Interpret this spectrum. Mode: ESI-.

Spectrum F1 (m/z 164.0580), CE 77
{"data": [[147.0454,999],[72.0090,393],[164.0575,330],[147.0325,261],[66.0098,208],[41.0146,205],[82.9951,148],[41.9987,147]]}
C6H6N5O-; most likely C6H7N5O as [M-H]-. No structure assigned. The spectrum may be mixed. RT 5.3 min.

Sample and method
Sample origin: Escherichia coli
Instrument: Thermo Orbitrap Exploris 240
Time: 0 h
Strain: clinical isolate
Material: bacterial cell pellet
Treatment: untreated growth control
Title: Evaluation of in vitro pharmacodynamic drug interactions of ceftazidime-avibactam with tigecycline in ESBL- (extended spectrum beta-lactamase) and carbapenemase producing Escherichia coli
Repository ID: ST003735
